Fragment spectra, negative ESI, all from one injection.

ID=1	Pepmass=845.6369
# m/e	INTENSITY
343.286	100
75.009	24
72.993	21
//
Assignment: By mass alone: 75.009 C2H3O3-, 72.993 C2HO3-. Energy setting: 27.5.

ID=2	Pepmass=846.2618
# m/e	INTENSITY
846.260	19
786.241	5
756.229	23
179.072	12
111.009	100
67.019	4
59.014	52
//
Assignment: By mass alone: 111.009 C5H3O3-, 59.014 C2H3O2-. Energy setting: 27.5.

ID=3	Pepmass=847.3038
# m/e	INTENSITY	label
847.304	79	C41H51O19- (precursor)
811.323	18
621.216	19
449.146	64	C22H25O10-
225.077	24	C11H13O5-
223.061	100	C11H11O5-
210.053	20	C10H10O5-•
208.038	48	C10H8O5-•
205.050	17	C11H9O4-
195.066	97	C10H11O4-
180.043	52	C9H8O4-•
165.056	20	C9H9O3-
165.019	22	C8H5O4-
164.048	56	C9H8O3-•
//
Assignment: Best ion formula, uncertain: C41H51O19-. Energy setting: 27.5.

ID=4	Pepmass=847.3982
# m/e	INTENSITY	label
787.377	45	C38H59O17- (C2H4O2 lost)
485.151	85	C18H29O15-
383.119	22	C14H23O12-
341.109	18	C12H21O11-
301.218	100	C20H29O2-
179.056	30	C6H11O6-
161.046	19	C6H9O5-
125.024	32	C6H5O3-
119.035	28	C4H7O4-
113.025	20	C5H5O3-
101.024	40	C4H5O3-
89.024	69	C3H5O3-
71.014	35	C3H3O2-
59.014	37	C2H3O2-
//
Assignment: Best ion formula, uncertain: C40H63O19-. Energy setting: 27.5.

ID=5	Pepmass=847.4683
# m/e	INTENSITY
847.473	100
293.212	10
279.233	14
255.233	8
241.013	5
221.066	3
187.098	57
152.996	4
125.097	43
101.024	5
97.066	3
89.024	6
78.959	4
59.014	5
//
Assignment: By mass alone: 125.097 C8H13O-, 101.024 C4H5O3-, 97.066 C6H9O-, 89.024 C3H5O3-, 59.014 C2H3O2-. Energy setting: 27.5.

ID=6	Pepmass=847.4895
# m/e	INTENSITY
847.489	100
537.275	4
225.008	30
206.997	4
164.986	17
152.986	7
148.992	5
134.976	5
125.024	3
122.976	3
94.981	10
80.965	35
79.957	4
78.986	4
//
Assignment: No annotation. Energy setting: 27.5.

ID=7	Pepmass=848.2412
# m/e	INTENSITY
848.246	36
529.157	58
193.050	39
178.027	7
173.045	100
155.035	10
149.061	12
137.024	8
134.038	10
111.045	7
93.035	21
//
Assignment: By mass alone: 155.035 C7H7O4-, 111.045 C6H7O2-, 93.035 C6H5O-. Often a marker: 93.035 (phenolate); isomers are possible. Energy setting: 27.5.

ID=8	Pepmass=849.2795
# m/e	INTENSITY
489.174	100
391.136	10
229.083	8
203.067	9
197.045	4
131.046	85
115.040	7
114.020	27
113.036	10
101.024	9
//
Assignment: By mass alone: 115.040 C5H7O3-, 114.020 C4H4NO3-, 113.036 C4H5N2O2-, 101.024 C4H5O3-. Energy setting: 27.5.

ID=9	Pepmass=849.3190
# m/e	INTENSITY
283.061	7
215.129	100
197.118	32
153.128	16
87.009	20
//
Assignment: By mass alone: 153.128 C10H17O-, 87.009 C3H3O3-. Energy setting: 27.5.

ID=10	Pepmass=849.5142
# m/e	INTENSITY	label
409.237	61	C19H38O7P-
152.996	100	C3H6O5P-
78.959	26	O3P-
//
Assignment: Best ion formula, uncertain: C43H78O14P-. Class: Glycerophospholipids. Energy setting: 27.5.

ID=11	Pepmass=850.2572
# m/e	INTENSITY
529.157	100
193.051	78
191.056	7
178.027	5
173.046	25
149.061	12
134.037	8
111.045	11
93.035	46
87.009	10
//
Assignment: By mass alone: 111.045 C6H7O2-, 93.035 C6H5O-, 87.009 C3H3O3-. Often a marker: 93.035 (phenolate); isomers are possible. Energy setting: 27.5.

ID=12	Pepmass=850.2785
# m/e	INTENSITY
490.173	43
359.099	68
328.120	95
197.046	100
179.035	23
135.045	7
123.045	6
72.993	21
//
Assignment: By mass alone: 123.045 C7H7O2-, 72.993 C2HO3-. Energy setting: 27.5.

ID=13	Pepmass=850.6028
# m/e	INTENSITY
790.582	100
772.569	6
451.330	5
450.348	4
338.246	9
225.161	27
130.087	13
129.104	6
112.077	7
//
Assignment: Mass differences fit C2H4O2 to 790.582. By mass alone: 130.087 C6H12NO2-, 129.104 C6H13N2O-, 112.077 C6H10NO-. Energy setting: 27.5.

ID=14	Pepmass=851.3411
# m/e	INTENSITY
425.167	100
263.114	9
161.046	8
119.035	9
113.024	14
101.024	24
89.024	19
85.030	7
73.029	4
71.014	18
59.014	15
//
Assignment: The ion at 425.167 would be the monomer if this is a proton-bound dimer. By mass alone: 161.046 C6H9O5-, 113.024 C5H5O3-, 101.024 C4H5O3-, 89.024 C3H5O3-, 85.030 C4H5O2-, 71.014 C3H3O2-, 59.014 C2H3O2-. Often a marker: 89.024 (lactate); isomers are possible. Energy setting: 27.5.

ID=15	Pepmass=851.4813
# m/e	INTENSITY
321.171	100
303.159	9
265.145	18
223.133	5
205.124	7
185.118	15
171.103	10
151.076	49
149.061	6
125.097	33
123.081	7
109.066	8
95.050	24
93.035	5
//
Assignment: By mass alone: 171.103 C9H15O3-, 125.097 C8H13O-, 123.081 C8H11O-, 109.066 C7H9O-, 95.050 C6H7O-. Energy setting: 27.5.

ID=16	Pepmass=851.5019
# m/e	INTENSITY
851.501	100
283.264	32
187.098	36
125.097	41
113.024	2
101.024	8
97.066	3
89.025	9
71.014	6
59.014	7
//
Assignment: By mass alone: 125.097 C8H13O-, 113.024 C5H5O3-, 101.024 C4H5O3-, 97.066 C6H9O-, 89.025 C3H5O3-, 71.014 C3H3O2-, 59.014 C2H3O2-. Often a marker: 89.025 (lactate); isomers are possible. Energy setting: 27.5.

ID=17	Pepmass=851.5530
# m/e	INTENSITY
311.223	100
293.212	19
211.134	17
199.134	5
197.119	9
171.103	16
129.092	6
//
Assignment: By mass alone: 171.103 C9H15O3-, 129.092 C7H13O2-. Energy setting: 27.5.

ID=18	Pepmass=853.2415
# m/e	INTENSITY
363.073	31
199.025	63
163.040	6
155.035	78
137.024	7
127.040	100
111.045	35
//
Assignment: By mass alone: 127.040 C6H7O3-, 111.045 C6H7O2-. Energy setting: 27.5.

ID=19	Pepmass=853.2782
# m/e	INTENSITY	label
853.274	26	C39H49O21- (precursor)
639.231	4	C30H39O15-
579.209	100	C28H35O13-
119.035	6	C4H7O4-
115.004	7	C4H3O4-
113.024	8	C5H5O3-
101.024	14	C4H5O3-
89.024	15	C3H5O3-
72.993	7	C2HO3-
71.014	36	C3H3O2-
//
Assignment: Best ion formula, uncertain: C39H49O21-. Energy setting: 27.5.

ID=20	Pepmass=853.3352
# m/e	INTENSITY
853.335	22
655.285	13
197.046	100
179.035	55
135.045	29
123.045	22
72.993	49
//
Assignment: By mass alone: 123.045 C7H7O2-, 72.993 C2HO3-. Energy setting: 27.5.

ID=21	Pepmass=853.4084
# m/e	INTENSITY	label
853.412	94	C39H65O20- (precursor)
577.200	44	C21H37O18-
559.189	100	C21H35O17-
505.900	8
293.213	13	C18H29O3-
183.140	7	C11H19O2-
161.045	9	C6H9O5-
119.034	8	C4H7O4-
113.025	37	C5H5O3-
101.024	47	C4H5O3-
89.024	36	C3H5O3-
87.008	8	C3H3O3-
73.029	8	C3H5O2-
71.014	33	C3H3O2-
//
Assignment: Best ion formula, uncertain: C39H65O20-. Energy setting: 27.5.
Possible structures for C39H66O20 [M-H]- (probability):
  C=C1C(=O)OC(CCCCCCCCCCCCCC(C)OC2OC(COC3OC(CO)C(O)C(O)C3O)C(O)C(O)C2OC2OC(CO)C(O)C(O)C2O)C1C(=O)O: 0.05
  C=C1C(=O)OC(CCCCCCCCCCCCCC(C)OC2OC(CO)C(O)C(OC3OC(CO)C(O)C(O)C3O)C2OC2OC(CO)C(O)C(O)C2O)C1C(=O)O: 0.04
  CC(=CCCC(C)=CCOC1OC(CO)C(O)C(O)C1OC1OC(C)C(O)C(O)C1O)CCC=C(C)COC1OC(CO)C(O)C(O)C1OC1OC(C)C(O)C(O)C1O: 0.03
  none of these: 0.88

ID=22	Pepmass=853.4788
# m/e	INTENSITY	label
853.478	100	C45H73O13S- (precursor)
559.259	3	C27H43O10S-
225.008	27	C6H9O7S-
206.997	4	C6H7O6S-
164.986	15	C4H5O5S-
152.986	6	C3H5O5S-
148.991	6	C4H5O4S-
134.976	4	C3H3O4S-
125.025	4	C6H5O3-
94.981	11	CH3O3S-
80.965	34	HO3S-
79.957	8
78.986	3	CH3O2S-
71.014	3	C3H3O2-
//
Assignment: Best ion formula, uncertain: C45H73O13S-. Energy setting: 27.5.

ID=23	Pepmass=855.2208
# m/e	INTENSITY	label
855.221	25	C37H43O23- (precursor)
757.184	24	C32H37O21- (C5H6O2 lost)
560.118	7
337.093	8	C16H17O8-
301.036	7	C15H9O7-
300.028	16	C15H8O7-•
299.020	100
271.025	9
163.040	15	C9H7O3-
119.050	4	C8H7O-
//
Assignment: C37H43O23-; most likely C37H44O23 as [M-H]-. No structure assigned. Class: Flavonoids. Energy setting: 27.5.

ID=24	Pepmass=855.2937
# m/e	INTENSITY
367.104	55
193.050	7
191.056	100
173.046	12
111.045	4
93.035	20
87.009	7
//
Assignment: By mass alone: 93.035 C6H5O-, 87.009 C3H3O3-. Often a marker: 93.035 (phenolate); isomers are possible. Energy setting: 27.5.

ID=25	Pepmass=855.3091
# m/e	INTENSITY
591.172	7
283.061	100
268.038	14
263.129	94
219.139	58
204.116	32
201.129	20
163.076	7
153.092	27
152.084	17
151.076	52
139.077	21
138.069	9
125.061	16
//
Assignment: By mass alone: 125.061 C7H9O2-. Energy setting: 27.5.

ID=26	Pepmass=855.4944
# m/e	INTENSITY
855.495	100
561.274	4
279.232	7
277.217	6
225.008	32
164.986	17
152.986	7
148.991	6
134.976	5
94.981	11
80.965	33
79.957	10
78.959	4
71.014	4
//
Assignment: By mass alone: 71.014 C3H3O2-. Energy setting: 27.5.

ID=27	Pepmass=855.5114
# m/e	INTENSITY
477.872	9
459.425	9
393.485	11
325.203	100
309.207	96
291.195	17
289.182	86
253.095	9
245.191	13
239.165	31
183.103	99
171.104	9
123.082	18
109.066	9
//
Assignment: By mass alone: 123.082 C8H11O-. Energy setting: 27.5.

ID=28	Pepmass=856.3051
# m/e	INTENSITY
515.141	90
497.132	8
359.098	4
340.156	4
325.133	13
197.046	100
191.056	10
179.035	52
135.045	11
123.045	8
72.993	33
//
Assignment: By mass alone: 123.045 C7H7O2-, 72.993 C2HO3-. Energy setting: 27.5.

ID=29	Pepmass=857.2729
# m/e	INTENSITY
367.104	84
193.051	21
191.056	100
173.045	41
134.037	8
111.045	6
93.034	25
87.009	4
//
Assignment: By mass alone: 111.045 C6H7O2-, 93.034 C6H5O-. Often a marker: 93.034 (phenolate); isomers are possible. Energy setting: 27.5.

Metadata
Study organism: Coptis chinensis
Acquired on: Q Exactive
Project: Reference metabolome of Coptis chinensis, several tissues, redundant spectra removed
